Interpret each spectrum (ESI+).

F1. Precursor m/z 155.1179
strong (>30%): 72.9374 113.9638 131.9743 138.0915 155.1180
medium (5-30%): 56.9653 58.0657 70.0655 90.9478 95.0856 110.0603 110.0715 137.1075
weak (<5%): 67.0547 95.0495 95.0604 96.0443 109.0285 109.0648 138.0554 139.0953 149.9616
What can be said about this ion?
Best ion formula, uncertain: C8H15N2O+. tR 37 s.

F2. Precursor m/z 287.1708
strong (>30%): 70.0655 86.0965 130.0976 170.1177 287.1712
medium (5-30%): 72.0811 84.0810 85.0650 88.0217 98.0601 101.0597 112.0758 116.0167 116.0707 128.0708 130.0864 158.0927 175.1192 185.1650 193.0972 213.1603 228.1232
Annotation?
C12H23N4O4+; most likely C12H22N4O4 as [M+H]+. No structure assigned. Class: Carboxylic acids and derivatives. Estimated probability 0.77. tR 38 s.
Fragment ions: 287.1712 = C12H23N4O4+ precursor | 228.1232 = C11H18NO4+ | 213.1603 = C11H21N2O2+ | 193.0972 = C10H13N2O2+ | 185.1650 = C10H21N2O+ | 175.1192 = C6H15N4O2+ | 170.1177 = C9H16NO2+ | 158.0927 = C6H12N3O2+ | 130.0976 = C5H12N3O+ | 130.0864 = C6H12NO2+ | 128.0708 = C6H10NO2+ | 116.0707 = C5H10NO2+ | 112.0758 = C6H10NO+ | 101.0597 = C5H9O2+ | 98.0601 = C5H8NO+ | 86.0965 = C5H12N+ | 85.0650 = C5H9O+ | 84.0810 = C5H10N+ | 72.0811 = C4H10N+ | 70.0655 = C4H8N+

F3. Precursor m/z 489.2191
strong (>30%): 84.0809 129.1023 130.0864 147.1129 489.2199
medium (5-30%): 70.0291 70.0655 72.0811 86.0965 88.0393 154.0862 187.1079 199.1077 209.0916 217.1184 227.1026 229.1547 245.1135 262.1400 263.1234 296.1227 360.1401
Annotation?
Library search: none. Formula candidates: C20H33N4O10+ (100% of fragment height). Fragments with one fitting formula: 147.1129 C6H15N2O2+, 130.0864 C6H12NO2+, 129.1023 C6H13N2O+, 88.0393 C3H6NO2+, 86.0965 C5H12N+, 84.0809 C5H10N+, 72.0811 C4H10N+, 70.0655 C4H8N+, 70.0291 C3H4NO+. Possible markers: 86.0965 (leucine or isoleucine immonium), 84.0809 (lysine or pipecolate immonium), 70.0655 (proline immonium). tR 39 s.

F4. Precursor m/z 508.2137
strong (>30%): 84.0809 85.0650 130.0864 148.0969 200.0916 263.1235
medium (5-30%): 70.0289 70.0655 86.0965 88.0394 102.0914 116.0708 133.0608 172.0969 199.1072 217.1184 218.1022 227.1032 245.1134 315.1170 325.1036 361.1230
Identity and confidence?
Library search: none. Formula candidates: C20H34N3O12+ (96% of fragment height). Fragments with one fitting formula: 148.0969 C6H14NO3+, 130.0864 C6H12NO2+, 116.0708 C5H10NO2+, 102.0914 C5H12NO+, 88.0394 C3H6NO2+, 86.0965 C5H12N+, 85.0650 C5H9O+, 84.0809 C5H10N+, 70.0655 C4H8N+, 70.0289 C3H4NO+. Possible markers: 86.0965 (leucine or isoleucine immonium), 84.0809 (lysine or pipecolate immonium). tR 40 s.

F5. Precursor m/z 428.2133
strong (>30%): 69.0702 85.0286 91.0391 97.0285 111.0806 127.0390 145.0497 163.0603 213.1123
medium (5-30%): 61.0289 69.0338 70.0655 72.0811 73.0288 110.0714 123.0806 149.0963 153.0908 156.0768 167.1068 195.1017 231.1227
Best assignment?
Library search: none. Formula: undetermined. Fragments with one fitting formula: 149.0963 C10H13O+, 123.0806 C8H11O+, 111.0806 C7H11O+, 97.0285 C5H5O2+, 91.0391 C3H7O3+, 85.0286 C4H5O2+, 73.0288 C3H5O2+, 72.0811 C4H10N+, 70.0655 C4H8N+, 69.0702 C5H9+, 69.0338 C4H5O+, 61.0289 C2H5O2+. Possible markers: 70.0655 (proline immonium). tR 43 s.

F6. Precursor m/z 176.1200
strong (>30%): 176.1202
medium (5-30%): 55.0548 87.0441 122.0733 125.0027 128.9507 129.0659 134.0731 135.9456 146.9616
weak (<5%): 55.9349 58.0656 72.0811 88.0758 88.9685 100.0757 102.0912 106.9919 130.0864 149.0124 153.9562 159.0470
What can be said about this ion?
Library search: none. Formula: undetermined. Neutral losses: C3H6 to 134.0731. Fragments with one fitting formula: 72.0811 C4H10N+, 58.0656 C3H8N+, 55.0548 C4H7+. tR 44 s.

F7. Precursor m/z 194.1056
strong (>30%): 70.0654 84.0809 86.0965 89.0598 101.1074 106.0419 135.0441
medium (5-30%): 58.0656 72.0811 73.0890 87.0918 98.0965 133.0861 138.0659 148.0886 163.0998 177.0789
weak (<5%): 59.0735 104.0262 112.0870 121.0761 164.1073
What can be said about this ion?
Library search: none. Formula: undetermined. Fragments with one fitting formula: 101.1074 C5H13N2+, 98.0965 C6H12N+, 87.0918 C4H11N2+, 86.0965 C5H12N+, 84.0809 C5H10N+, 72.0811 C4H10N+, 70.0654 C4H8N+, 58.0656 C3H8N+. Possible markers: 86.0965 (leucine or isoleucine immonium), 84.0809 (lysine or pipecolate immonium), 70.0654 (proline immonium). tR 45 s.

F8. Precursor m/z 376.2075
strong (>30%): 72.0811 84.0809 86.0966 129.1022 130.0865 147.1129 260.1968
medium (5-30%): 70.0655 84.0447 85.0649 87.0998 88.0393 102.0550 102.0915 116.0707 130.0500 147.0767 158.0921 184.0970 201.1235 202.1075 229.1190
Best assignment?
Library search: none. Formula candidates: C16H30N3O7+ (100% of fragment height). Fragments with one fitting formula: 158.0921 C6H12N3O2+, 147.1129 C6H15N2O2+, 147.0767 C5H11N2O3+, 130.0865 C6H12NO2+, 130.0500 C5H8NO3+, 116.0707 C5H10NO2+, 102.0915 C5H12NO+, 102.0550 C4H8NO2+, 88.0393 C3H6NO2+, 86.0966 C5H12N+, 85.0649 C5H9O+, 84.0809 C5H10N+, 84.0447 C4H6NO+, 72.0811 C4H10N+, 70.0655 C4H8N+. Possible markers: 86.0966 (leucine or isoleucine immonium), 84.0809 (lysine or pipecolate immonium), 84.0447 (glutamate or glutamine fragment). tR 45 s.

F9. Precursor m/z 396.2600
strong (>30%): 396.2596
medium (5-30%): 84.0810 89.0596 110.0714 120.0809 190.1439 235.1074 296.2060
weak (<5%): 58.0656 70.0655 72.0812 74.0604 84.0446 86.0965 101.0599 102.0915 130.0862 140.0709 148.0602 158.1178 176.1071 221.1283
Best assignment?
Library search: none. Formula: undetermined. Fragments with one fitting formula: 158.1178 C8H16NO2+, 140.0709 C7H10NO2+, 120.0809 C8H10N+, 102.0915 C5H12NO+, 101.0599 C5H9O2+, 89.0596 C4H9O2+, 86.0965 C5H12N+, 84.0810 C5H10N+, 74.0604 C3H8NO+, 72.0812 C4H10N+, 70.0655 C4H8N+, 58.0656 C3H8N+. Possible markers: 120.0809 (phenylalanine immonium), 89.0596 (polyethylene glycol unit), 84.0810 (lysine or pipecolate immonium). tR 45 s.

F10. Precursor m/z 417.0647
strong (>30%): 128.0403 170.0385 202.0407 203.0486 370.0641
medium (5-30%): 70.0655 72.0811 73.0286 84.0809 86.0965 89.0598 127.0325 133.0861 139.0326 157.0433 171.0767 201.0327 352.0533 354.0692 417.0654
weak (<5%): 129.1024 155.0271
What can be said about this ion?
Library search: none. Formula candidates: C21H13N4O4S+ (100% of fragment height). Fragments with one fitting formula: 133.0861 C6H13O3+, 89.0598 C4H9O2+, 86.0965 C5H12N+, 84.0809 C5H10N+, 73.0286 C3H5O2+, 72.0811 C4H10N+, 70.0655 C4H8N+. tR 46 s.

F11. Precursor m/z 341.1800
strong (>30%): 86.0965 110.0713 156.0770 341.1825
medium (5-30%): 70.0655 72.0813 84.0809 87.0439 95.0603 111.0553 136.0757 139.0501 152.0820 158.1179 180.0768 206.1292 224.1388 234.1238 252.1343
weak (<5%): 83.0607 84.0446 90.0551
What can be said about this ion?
C15H25N4O5+; most likely C15H24N4O5 as [M+H]+. No structure assigned. Estimated probability 0.88. tR 48 s.
Ranked candidates for C15H24N4O5 [M+H]+: 0.06 CCC(C)C(NC(=O)C(C)O)C(=O)NC(Cc1cnc[nH]1)C(=O)O (in silico) | 0.06 CC(C)CC(NC(=O)C(C)O)C(=O)NC(Cc1cnc[nH]1)C(=O)O (in silico) | 0.88 something else
Fragment ions: 341.1825 = C15H25N4O5+ precursor | 252.1343 = C12H18N3O3+ | 234.1238 = C12H16N3O2+ | 224.1388 = C11H18N3O2+ | 206.1292 = C11H16N3O+ | 180.0768 = C8H10N3O2+ | 158.1179 = C8H16NO2+ | 156.0770 = C6H10N3O2+ | 152.0820 = C7H10N3O+ | 139.0501 = C6H7N2O2+ | 136.0757 = C8H10NO+ | 111.0553 = C5H7N2O+ | 110.0713 = C5H8N3+ | 95.0603 = C5H7N2+ | 90.0551 = C3H8NO2+ | 87.0439 = C4H7O2+ | 86.0965 = C5H12N+ | 84.0809 = C5H10N+ | 72.0813 = C4H10N+ | 70.0655 = C4H8N+

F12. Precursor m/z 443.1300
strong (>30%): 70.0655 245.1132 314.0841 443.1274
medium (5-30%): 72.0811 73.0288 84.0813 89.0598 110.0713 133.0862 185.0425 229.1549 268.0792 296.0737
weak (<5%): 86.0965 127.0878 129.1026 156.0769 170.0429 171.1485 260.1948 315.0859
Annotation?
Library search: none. Formula candidates: C19H19N6O7+ (94% of fragment height). Fragments with one fitting formula: 133.0862 C6H13O3+, 129.1026 C6H13N2O+, 110.0713 C5H8N3+, 89.0598 C4H9O2+, 86.0965 C5H12N+, 84.0813 C5H10N+, 73.0288 C3H5O2+, 72.0811 C4H10N+, 70.0655 C4H8N+. Possible markers: 110.0713 (histidine immonium), 89.0598 (polyethylene glycol unit), 70.0655 (proline immonium). tR 48 s.

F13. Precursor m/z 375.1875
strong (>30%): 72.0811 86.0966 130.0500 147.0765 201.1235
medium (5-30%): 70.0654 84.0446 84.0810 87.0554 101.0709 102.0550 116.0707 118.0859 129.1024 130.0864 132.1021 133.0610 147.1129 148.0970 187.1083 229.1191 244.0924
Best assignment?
Tentatively Leu-Asp-Gln, CC(C)CC(N)C(=O)NC(CC(=O)O)C(=O)NC(CCC(N)=O)C(=O)O or a related isomer (C15H26N4O7, [M+H]+). Estimated probability 0.50. tR 49 s.
Fragment ions: 244.0924 = C9H14N3O5+ | 229.1191 = C10H17N2O4+ | 201.1235 = C9H17N2O3+ | 187.1083 = C8H15N2O3+ | 148.0970 = C6H14NO3+ | 147.1129 = C6H15N2O2+ | 147.0765 = C5H11N2O3+ | 133.0610 = C4H9N2O3+ | 132.1021 = C6H14NO2+ | 130.0864 = C6H12NO2+ | 130.0500 = C5H8NO3+ | 129.1024 = C6H13N2O+ | 118.0859 = C5H12NO2+ | 116.0707 = C5H10NO2+ | 102.0550 = C4H8NO2+ | 101.0709 = C4H9N2O+ | 87.0554 = C3H7N2O+ | 86.0966 = C5H12N+ | 84.0810 = C5H10N+ | 84.0446 = C4H6NO+ | 72.0811 = C4H10N+ | 70.0654 = C4H8N+

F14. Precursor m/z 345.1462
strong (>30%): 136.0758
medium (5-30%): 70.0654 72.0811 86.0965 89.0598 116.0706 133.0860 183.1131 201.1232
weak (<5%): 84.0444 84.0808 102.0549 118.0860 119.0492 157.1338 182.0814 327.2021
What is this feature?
Tentatively Tyr-Tyr, NC(Cc1ccc(O)cc1)C(=O)NC(Cc1ccc(O)cc1)C(=O)O or a related isomer (C18H20N2O5, [M+H]+). Class: Carboxylic acids and derivatives. Estimated probability 0.68. tR 54 s.
Ranked candidates for C18H20N2O5 [M+H]+: 0.68 Tyr-Tyr, NC(Cc1ccc(O)cc1)C(=O)NC(Cc1ccc(O)cc1)C(=O)O | 0.32 something else
Fragment ions: 183.1131 = C9H15N2O2+ | 182.0814 = C9H12NO3+ | 136.0758 = C8H10NO+ | 119.0492 = C8H7O+ | 118.0860 = C5H12NO2+ | 116.0706 = C5H10NO2+ | 86.0965 = C5H12N+ | 72.0811 = C4H10N+ | 70.0654 = C4H8N+

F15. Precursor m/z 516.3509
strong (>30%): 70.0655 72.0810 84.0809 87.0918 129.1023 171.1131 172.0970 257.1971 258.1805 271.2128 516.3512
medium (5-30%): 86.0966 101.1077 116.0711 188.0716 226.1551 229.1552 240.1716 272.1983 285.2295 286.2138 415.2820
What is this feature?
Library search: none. Formula: undetermined. Fragments with one fitting formula: 129.1023 C6H13N2O+, 116.0711 C5H10NO2+, 101.1077 C5H13N2+, 87.0918 C4H11N2+, 86.0966 C5H12N+, 84.0809 C5H10N+, 72.0810 C4H10N+, 70.0655 C4H8N+. Possible markers: 86.0966 (leucine or isoleucine immonium), 84.0809 (lysine or pipecolate immonium), 70.0655 (proline immonium). tR 56 s.

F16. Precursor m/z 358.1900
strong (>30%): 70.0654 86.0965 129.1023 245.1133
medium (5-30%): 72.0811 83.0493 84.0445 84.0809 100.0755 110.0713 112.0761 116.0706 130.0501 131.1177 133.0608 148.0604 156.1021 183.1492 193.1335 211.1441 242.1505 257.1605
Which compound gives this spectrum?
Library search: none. Formula: undetermined. Fragments with one fitting formula: 156.1021 C8H14NO2+, 130.0501 C5H8NO3+, 129.1023 C6H13N2O+, 116.0706 C5H10NO2+, 112.0761 C6H10NO+, 110.0713 C5H8N3+, 86.0965 C5H12N+, 84.0809 C5H10N+, 84.0445 C4H6NO+, 83.0493 C5H7O+, 72.0811 C4H10N+, 70.0654 C4H8N+. Possible markers: 86.0965 (leucine or isoleucine immonium), 84.0809 (lysine or pipecolate immonium), 70.0654 (proline immonium). tR 56 s.

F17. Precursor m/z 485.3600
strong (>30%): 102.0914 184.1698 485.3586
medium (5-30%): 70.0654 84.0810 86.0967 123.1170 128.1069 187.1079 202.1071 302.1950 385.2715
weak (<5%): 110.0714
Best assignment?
Tentatively CC1(C)CC(OC(=O)CCC(=O)OC2CC(C)(C)N(CCO)C(C)(C)C2)CC(C)(C)N1CCO (C26H48N2O6, [M+H]+). Estimated probability 0.61. tR 58 s.
Ranked candidates for C26H48N2O6 [M+H]+: 0.61 CC1(C)CC(OC(=O)CCC(=O)OC2CC(C)(C)N(CCO)C(C)(C)C2)CC(C)(C)N1CCO | 0.05 CCON1C(C)(C)CC(OC(=O)CCC(=O)OC2CC(C)(C)N(OCC)C(C)(C)C2)CC1(C)C | 0.34 something else
Fragment ions: 485.3586 = C26H49N2O6+ precursor | 385.2715 = C20H37N2O5+ | 302.1950 = C15H28NO5+ | 202.1071 = C9H16NO4+ | 187.1079 = C8H15N2O3+ | 184.1698 = C11H22NO+ | 128.1069 = C7H14NO+ | 123.1170 = C9H15+ | 102.0914 = C5H12NO+ | 86.0967 = C5H12N+ | 84.0810 = C5H10N+ | 70.0654 = C4H8N+

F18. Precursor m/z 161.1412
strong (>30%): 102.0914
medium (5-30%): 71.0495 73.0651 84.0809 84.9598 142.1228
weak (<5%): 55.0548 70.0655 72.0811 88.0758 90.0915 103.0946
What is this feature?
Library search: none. Formula: undetermined. Fragments with one fitting formula: 102.0914 C5H12NO+, 84.0809 C5H10N+. tR 59 s.

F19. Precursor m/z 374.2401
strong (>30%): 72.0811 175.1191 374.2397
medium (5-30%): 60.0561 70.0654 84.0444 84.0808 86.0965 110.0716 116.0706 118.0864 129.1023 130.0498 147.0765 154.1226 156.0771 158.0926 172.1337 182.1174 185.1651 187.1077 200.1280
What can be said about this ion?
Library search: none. Formula candidates: C16H32N5O5+ (100% of fragment height). Fragments with one fitting formula: 172.1337 C9H18NO2+, 147.0765 C5H11N2O3+, 130.0498 C5H8NO3+, 129.1023 C6H13N2O+, 118.0864 C5H12NO2+, 116.0706 C5H10NO2+, 86.0965 C5H12N+, 84.0808 C5H10N+, 84.0444 C4H6NO+, 72.0811 C4H10N+, 70.0654 C4H8N+. Possible markers: 86.0965 (leucine or isoleucine immonium), 84.0808 (lysine or pipecolate immonium), 70.0654 (proline immonium). tR 60 s.

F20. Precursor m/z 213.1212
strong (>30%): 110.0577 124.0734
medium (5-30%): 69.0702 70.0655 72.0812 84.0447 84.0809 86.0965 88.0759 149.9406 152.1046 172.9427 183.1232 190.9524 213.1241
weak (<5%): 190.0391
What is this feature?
Best ion formula, uncertain: C10H17N2O3+. Much of the strong signal is not assigned to this ion. tR 61 s.

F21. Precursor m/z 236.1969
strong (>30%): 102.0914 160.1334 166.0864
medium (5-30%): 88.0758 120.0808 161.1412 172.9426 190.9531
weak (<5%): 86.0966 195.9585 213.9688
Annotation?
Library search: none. Formula: undetermined. Fragments with one fitting formula: 160.1334 C8H18NO2+, 102.0914 C5H12NO+, 88.0758 C4H10NO+. tR 61 s.

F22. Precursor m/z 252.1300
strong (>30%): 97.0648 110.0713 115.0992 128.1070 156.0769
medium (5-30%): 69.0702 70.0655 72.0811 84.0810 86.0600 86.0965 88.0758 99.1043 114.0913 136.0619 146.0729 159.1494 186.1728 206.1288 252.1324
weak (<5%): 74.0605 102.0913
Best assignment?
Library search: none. Formula: undetermined. Fragments with one fitting formula: 97.0648 C6H9O+, 88.0758 C4H10NO+, 86.0965 C5H12N+, 86.0600 C4H8NO+. tR 62 s.

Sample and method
Source given for the study: environmental samples
Acquired on: Q Exactive
Preparation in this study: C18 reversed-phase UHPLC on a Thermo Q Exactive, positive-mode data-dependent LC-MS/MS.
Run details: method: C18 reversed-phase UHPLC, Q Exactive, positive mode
Title: EMP 500 Metabolomics
MassIVE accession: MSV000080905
